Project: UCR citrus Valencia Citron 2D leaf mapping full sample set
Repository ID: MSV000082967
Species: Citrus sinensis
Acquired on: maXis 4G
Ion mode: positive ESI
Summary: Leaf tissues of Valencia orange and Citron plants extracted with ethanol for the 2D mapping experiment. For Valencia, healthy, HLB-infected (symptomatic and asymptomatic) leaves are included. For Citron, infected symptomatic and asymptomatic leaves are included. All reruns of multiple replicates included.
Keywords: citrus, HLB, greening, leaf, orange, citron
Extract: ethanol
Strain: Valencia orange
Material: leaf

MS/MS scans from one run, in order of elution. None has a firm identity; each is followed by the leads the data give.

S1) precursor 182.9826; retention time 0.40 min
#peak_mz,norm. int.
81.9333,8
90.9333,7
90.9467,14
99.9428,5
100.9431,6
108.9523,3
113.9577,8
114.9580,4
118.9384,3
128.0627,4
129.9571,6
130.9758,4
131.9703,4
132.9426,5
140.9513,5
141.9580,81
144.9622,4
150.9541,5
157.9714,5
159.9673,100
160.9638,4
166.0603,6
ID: Reads as inorganic or metal-containing ion. Confidence 0.80.

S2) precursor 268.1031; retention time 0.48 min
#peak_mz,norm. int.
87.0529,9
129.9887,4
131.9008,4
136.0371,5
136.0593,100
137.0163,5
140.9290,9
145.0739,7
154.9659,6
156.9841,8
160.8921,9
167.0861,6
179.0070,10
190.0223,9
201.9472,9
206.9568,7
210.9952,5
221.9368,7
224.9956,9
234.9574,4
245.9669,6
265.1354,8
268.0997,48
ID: Likely Adenosine, Nc1ncnc2c1ncn2C1OC(CO)C(O)C1O or a close isomer (C10H13N5O4, [M+H]+). A better scan would help confirm this. Confidence 0.71.
Peaks: 136.0593 C4H10NO4+
Chance of each structure for C10H13N5O4 [M+H]+: Adenosine, Nc1ncnc2c1ncn2C1OC(CO)C(O)C1O (44%); something else (56%)

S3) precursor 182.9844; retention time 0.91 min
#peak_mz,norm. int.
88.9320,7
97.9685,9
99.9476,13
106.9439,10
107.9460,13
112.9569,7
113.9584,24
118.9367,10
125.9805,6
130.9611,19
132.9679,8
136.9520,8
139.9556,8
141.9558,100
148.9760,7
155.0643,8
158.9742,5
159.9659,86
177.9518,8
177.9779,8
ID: Reads as inorganic or metal-containing ion. Confidence 0.80.

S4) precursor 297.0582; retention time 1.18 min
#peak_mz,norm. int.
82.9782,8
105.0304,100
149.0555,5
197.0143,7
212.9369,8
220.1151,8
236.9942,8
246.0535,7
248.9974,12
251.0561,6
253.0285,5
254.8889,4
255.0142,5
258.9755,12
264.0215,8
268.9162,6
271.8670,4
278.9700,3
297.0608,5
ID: Ion formula probably C13H13O8+. A better scan would help confirm this. Some main peaks are unassigned, so the spectrum may be mixed.

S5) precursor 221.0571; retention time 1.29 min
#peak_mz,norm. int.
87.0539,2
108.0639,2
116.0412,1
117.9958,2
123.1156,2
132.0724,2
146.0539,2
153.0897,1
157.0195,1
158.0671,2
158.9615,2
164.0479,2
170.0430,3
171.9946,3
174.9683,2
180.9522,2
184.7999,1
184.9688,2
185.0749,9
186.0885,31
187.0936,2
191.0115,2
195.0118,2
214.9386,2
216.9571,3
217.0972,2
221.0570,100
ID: Ion C10H10ClN4+, likely [M+H]+ of C10H9ClN4; structure open. A better scan would help confirm this. Confidence 0.92.
Peaks: 221.0570 precursor; 191.0115 C8H4ClN4+ (C2H6 lost)
Chance of each structure for C10H9ClN4 [M+H]+: 4-N-(5-chloropyrimidin-2-yl)benzene-1,4-diamine, Nc1ccc(Nc2ncc(Cl)cn2)cc1 (19%); Nc1ccc(Nc2nccc(Cl)n2)cc1 (in silico) (8%); 4-N-(6-chloropyridazin-3-yl)benzene-1,4-diamine, Nc1ccc(Nc2ccc(Cl)nn2)cc1 (3%); something else (70%)

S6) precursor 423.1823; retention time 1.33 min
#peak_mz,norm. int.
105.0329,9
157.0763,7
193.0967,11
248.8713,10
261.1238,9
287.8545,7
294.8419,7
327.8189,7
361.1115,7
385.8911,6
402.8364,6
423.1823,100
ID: The ion is C16H32NaO11+. This ion alone may not settle the call.

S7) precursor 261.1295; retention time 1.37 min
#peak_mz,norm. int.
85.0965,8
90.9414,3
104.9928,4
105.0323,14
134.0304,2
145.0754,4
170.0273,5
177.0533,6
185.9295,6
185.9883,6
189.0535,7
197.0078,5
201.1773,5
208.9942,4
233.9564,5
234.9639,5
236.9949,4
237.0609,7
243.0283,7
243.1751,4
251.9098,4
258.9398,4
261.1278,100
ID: Ion formula probably C10H22NaO6+. This ion alone may not settle the call.

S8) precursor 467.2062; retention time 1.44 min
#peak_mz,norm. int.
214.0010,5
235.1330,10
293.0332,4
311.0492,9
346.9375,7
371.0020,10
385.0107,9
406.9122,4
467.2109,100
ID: Ion formula probably C18H36NaO12+. This ion alone may not settle the call.
